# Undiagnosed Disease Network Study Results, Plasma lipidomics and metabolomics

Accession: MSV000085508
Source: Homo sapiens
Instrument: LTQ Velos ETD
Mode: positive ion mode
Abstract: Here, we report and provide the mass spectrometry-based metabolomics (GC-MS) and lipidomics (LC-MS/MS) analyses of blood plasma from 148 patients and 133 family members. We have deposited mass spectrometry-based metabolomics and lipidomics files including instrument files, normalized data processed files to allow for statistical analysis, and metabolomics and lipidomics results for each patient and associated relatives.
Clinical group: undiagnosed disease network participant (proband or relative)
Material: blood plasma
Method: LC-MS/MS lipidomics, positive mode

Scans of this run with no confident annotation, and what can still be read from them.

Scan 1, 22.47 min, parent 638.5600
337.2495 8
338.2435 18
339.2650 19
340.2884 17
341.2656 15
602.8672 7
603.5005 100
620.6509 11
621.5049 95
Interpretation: Best ion formula, uncertain: C39H74NO5+. The selected precursor is its M+2 isotope peak.

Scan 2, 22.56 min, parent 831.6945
124.9998 4 C2H6O4P+
184.0732 100 C5H15NO4P+
Interpretation: Ion C47H96N2O7P+, likely [M+H]+ of C47H95N2O7P; structure open.

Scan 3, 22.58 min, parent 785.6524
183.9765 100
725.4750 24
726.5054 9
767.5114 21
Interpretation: The ion is C45H90N2O6P+. A better scan would help confirm this.

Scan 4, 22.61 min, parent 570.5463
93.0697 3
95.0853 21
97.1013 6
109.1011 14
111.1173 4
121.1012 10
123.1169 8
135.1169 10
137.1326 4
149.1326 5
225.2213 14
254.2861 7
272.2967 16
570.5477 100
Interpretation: By mass alone: 149.1326 C11H17+, 137.1326 C10H17+, 135.1169 C10H15+, 123.1169 C9H15+, 121.1012 C9H13+, 111.1173 C8H15+, 109.1011 C8H13+, 97.1013 C7H13+, 95.0853 C7H11+, 93.0697 C7H9+. No confident formula. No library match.

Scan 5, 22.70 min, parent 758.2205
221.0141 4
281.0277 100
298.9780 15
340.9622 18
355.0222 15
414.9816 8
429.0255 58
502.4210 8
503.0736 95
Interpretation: Likely siloxane background ion. A better scan would help confirm this.

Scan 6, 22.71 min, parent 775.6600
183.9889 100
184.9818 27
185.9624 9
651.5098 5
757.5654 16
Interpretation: A weak lead: PE-Cer 42:1;O2, C44H89N2O6P, [M+H]+. The selected precursor is its M+2 isotope peak.

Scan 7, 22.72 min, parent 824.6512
184.0163 100 C7H7NO3P+
641.5763 12
764.5139 6
765.5300 55
Interpretation: Probably PC O-40:4, C48H90NO7P, as [M+H]+. A better scan would help confirm this.

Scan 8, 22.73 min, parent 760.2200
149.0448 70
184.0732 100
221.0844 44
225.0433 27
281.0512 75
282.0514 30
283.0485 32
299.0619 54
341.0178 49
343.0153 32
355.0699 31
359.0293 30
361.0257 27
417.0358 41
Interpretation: By mass alone: 149.0448 C5H9O5+. No confident formula. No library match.
